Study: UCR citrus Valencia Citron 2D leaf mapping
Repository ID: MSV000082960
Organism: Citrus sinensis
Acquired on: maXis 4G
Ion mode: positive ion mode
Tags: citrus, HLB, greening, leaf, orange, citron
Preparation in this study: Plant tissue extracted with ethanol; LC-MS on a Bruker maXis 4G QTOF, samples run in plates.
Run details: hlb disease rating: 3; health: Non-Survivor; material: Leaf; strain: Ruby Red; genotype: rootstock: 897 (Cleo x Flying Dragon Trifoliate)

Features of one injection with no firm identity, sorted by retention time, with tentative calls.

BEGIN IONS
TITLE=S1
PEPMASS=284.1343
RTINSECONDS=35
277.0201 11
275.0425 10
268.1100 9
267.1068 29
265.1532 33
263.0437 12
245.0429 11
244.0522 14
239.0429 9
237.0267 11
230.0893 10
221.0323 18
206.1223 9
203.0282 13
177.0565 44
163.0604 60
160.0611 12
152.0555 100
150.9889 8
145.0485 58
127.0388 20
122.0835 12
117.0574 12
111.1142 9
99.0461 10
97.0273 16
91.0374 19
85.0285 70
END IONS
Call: Ion formula probably C10H22NO8+. This ion alone may not settle the call. Confidence 0.58.
Assigned peaks: 85.0285: C4H5O2+; 91.0374: C3H7O3+; 97.0273: C5H5O2+; 127.0388: C6H7O3+; 145.0485: C6H9O4+; 152.0555: C4H10NO5+; 163.0604: C6H11O5+; 267.1068: C10H19O8+

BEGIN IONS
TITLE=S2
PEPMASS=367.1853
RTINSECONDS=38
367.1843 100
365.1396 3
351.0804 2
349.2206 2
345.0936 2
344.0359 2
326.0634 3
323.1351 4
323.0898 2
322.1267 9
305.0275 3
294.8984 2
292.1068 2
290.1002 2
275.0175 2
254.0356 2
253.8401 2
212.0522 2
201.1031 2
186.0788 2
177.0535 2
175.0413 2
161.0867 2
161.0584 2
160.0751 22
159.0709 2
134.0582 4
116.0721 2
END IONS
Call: C18H27N2O6+; most likely C18H26N2O6 as [M+H]+. No structure assigned. A better scan would help confirm this. Confidence 0.93.
Assigned peaks: 160.0751: C10H10NO+; 161.0584: C10H9O2+; 177.0535: C10H9O3+; 201.1031: C12H13N2O+; 290.1002: C15H16NO5+; 322.1267: C16H20NO6+; 367.1843: C18H27N2O6+ precursor
Ranked candidates for C18H26N2O6 [M+H]+: CN(C)CCc1c[nH]c2ccc(OC3OC(CO)C(O)C(O)C3O)cc12 (0.48); CN(C)CCc1c[nH]c2cc(OC3OC(CO)C(O)C(O)C3O)ccc12 (0.17); something else (0.35)

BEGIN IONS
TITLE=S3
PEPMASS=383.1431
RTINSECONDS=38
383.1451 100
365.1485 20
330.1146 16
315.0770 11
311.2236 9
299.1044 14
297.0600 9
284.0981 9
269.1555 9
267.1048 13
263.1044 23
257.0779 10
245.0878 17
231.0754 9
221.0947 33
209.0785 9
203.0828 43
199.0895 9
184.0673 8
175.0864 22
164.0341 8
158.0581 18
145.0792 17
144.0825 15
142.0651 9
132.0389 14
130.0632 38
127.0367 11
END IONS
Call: C17H23N2O8+; most likely C17H22N2O8 as [M+H]+. No structure assigned. A better scan would help confirm this. Confidence 0.86.
Assigned peaks: 142.0651: C10H8N+; 164.0341: C8H6NO3+; 175.0864: C10H11N2O+; 203.0828: C11H11N2O2+; 209.0785: C6H13N2O6+; 221.0947: C16H13O+; 231.0754: C12H11N2O3+; 257.0779: C10H13N2O6+; 263.1044: C13H15N2O4+; 267.1048: C10H19O8+; 297.0600: C13H13O8+; 299.1044: C16H15N2O4+; 383.1451: C17H23N2O8+ precursor

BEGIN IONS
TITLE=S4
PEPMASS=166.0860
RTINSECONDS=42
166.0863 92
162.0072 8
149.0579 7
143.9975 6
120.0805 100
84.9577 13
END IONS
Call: [M+H]+ of C9H11NO2: Phenylalanine, NC(Cc1ccccc1)C(=O)O. Likely class: Carboxylic acids and derivatives. A better scan would help confirm this. Confidence 0.90.
Assigned peaks: 120.0805: C8H10N+ phenylalanine immonium; 166.0863: C9H12NO2+ precursor
Ranked candidates for C9H11NO2 [M+H]+: Phenylalanine, NC(Cc1ccccc1)C(=O)O (0.90); something else (0.10)

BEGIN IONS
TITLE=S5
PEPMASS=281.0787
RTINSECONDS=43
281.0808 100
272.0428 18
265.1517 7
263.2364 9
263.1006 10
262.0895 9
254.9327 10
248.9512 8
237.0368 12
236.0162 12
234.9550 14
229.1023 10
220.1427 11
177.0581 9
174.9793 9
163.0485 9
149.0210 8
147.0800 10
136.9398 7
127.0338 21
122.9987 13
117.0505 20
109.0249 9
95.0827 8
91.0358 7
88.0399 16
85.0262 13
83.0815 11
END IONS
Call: The ion is C15H14NaO4+. This ion alone may not settle the call. Some main peaks are unassigned, so the spectrum may be mixed.

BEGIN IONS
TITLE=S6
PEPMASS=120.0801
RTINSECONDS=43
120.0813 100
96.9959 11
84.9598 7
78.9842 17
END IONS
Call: Ion formula probably C8H10N+. A better scan would help confirm this.

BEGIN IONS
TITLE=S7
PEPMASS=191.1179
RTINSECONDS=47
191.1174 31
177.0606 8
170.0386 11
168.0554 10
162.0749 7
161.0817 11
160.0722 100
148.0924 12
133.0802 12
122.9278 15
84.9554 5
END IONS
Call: The ion is C11H15N2O+. A better scan would help confirm this. Some main peaks are unassigned, so the spectrum may be mixed.

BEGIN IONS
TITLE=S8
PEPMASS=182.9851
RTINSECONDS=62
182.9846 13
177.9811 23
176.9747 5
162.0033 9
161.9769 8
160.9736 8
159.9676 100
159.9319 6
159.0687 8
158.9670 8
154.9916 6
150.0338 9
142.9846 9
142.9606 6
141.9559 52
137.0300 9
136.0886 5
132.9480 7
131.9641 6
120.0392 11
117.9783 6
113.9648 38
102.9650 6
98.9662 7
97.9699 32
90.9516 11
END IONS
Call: Likely inorganic or metal-containing ion. Confidence 0.80.

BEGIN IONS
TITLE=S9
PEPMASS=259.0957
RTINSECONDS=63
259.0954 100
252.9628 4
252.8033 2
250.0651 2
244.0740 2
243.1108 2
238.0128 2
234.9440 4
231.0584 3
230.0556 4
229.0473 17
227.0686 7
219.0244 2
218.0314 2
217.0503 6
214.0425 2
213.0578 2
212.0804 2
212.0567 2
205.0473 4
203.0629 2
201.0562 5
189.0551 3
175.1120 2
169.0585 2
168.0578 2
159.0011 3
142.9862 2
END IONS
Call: Ion formula probably C15H15O4+. Confidence 0.84.
Assigned peaks: 175.1120: C12H15O+; 189.0551: C11H9O3+; 201.0562: C12H9O3+; 217.0503: C12H9O4+; 227.0686: C14H11O3+; 229.0473: C13H9O4+; 259.0954: C15H15O4+ precursor
Ranked candidates for C15H14O4 [M+H]+: 4-methoxy-8,8-dimethylpyrano[2,3-f]chromen-2-one, COc1cc(=O)oc2c3c(ccc12)OC(C)(C)C=C3 (0.10); 5-Methoxyseselin, COc1cc2c(c3oc(=O)ccc13)C=CC(C)(C)O2 (0.06); Xanthoxyletin, COc1c2c(cc3oc(=O)ccc13)OC(C)(C)C=C2 (0.06); something else (0.78)

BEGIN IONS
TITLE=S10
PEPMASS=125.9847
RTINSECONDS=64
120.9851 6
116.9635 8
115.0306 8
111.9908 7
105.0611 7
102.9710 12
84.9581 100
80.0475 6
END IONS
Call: Probably not a sample metabolite as such: calcium adduct ion, CaC3H4NO2+. Confidence 0.89.

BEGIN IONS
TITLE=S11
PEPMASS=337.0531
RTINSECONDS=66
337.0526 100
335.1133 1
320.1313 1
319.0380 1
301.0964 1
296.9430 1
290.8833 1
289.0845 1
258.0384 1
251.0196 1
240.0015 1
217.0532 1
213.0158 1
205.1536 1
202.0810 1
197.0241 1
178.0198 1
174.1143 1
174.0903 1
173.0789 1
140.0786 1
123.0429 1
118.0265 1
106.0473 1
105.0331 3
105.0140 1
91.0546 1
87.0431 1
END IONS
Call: The ion is C13H14NaO9+. This ion alone may not settle the call.

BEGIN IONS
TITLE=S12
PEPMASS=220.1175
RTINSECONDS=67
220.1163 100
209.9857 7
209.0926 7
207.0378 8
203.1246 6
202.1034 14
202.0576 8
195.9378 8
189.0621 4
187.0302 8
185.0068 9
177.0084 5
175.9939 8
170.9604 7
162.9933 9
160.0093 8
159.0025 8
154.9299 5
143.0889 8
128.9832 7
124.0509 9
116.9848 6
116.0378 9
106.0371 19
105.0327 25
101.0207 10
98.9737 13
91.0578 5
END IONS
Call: The ion is C9H18NO5+. A better scan would help confirm this.

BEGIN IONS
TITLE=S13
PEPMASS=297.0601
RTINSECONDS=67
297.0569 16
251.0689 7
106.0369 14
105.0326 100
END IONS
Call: C13H13O8+; most likely C13H12O8 as [M+H]+. No structure assigned. A better scan would help confirm this. Confidence 0.72.
Assigned peaks: 105.0326: C7H5O+; 297.0569: C13H13O8+ precursor
Ranked candidates for C13H12O8 [M+H]+: 2-(2-benzoyloxy-2-oxoethyl)-2-hydroxybutanedioic acid, O=C(O)CC(O)(CC(=O)OC(=O)c1ccccc1)C(=O)O (0.08); 2-benzoyloxypropane-1,2,3-tricarboxylic acid, O=C(O)CC(CC(=O)O)(OC(=O)c1ccccc1)C(=O)O (0.05); something else (0.87)

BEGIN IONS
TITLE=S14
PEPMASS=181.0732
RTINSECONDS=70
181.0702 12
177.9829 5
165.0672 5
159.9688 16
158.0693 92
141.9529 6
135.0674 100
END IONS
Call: Ion formula probably C7H9N4O2+. A better scan would help confirm this.

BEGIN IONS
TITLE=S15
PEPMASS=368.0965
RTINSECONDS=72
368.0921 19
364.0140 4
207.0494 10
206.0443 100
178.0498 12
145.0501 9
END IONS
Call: C16H18NO9+; most likely C16H17NO9 as [M+H]+. No structure assigned. A better scan would help confirm this. Confidence 0.91.
Assigned peaks: 145.0501: C6H9O4+; 178.0498: C9H8NO3+; 206.0443: C10H8NO4+
Ranked candidates for C16H17NO9 [M+H]+: Xanthurenate-8-O-glucoside, O=C(O)c1cc(O)c2cccc(OC3OC(CO)C(O)C(O)C3O)c2n1 (0.17); O=C(O)c1cc(OC2OC(CO)C(O)C(O)C2O)c2cccc(O)c2n1 (0.03); something else (0.80)

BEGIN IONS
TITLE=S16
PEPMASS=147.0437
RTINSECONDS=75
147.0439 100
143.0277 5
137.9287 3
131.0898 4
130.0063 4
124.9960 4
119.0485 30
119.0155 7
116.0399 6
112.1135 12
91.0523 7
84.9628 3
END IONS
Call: Ion formula probably C9H7O2+.

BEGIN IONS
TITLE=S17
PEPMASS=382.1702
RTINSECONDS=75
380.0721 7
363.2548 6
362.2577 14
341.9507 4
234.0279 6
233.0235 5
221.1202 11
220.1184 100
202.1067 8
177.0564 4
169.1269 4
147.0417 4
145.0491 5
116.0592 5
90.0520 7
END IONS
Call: Tentatively CC(C)(COC1OC(CO)C(O)C(O)C1O)C(O)C(=O)NCCC(=O)O or a related isomer (C15H27NO10, [M+H]+). Likely class: Fatty Acyls. A better scan would help confirm this. Confidence 0.52.
Assigned peaks: 145.0491: C6H9O4+; 202.1067: C9H16NO4+; 220.1184: C9H18NO5+
Ranked candidates for C15H27NO10 [M+H]+: CC(C)(COC1OC(CO)C(O)C(O)C1O)C(O)C(=O)NCCC(=O)O (0.21); something else (0.79)

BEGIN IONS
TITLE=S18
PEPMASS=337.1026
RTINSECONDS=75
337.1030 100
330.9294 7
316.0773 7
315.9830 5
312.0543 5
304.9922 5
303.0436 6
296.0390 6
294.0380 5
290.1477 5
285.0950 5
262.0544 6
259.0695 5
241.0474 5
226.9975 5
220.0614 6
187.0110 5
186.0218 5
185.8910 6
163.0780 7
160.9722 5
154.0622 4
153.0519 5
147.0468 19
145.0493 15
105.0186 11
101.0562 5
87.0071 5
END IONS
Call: Ion formula probably C18H18NaO5+. This ion alone may not settle the call.

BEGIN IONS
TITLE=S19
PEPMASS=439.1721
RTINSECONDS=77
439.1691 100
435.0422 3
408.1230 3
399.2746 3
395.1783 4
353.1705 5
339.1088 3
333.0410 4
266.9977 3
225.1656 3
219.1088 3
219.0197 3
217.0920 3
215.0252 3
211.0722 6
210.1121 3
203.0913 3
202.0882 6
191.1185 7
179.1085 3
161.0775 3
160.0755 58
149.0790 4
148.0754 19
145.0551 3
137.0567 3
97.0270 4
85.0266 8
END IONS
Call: C20H27N2O9+; most likely C20H26N2O9 as [M+H]+. No structure assigned. A better scan would help confirm this. Confidence 0.93.
Assigned peaks: 97.0270: C5H5O2+; 137.0567: C3H9N2O4+; 148.0754: C9H10NO+; 160.0755: C10H10NO+; 191.1185: C11H15N2O+; 210.1121: C11H16NO3+; 211.0722: C9H11N2O4+; 225.1656: C17H21+; 339.1088: C16H19O8+; 353.1705: C17H25N2O6+; 395.1783: C19H27N2O7+; 439.1691: C20H27N2O9+ precursor
Ranked candidates for C20H26N2O9 [M+H]+: CNCCc1c[nH]c2ccc(OC3OC(COC(=O)CC(=O)O)C(O)C(O)C3O)cc12 (in silico) (0.16); something else (0.84)
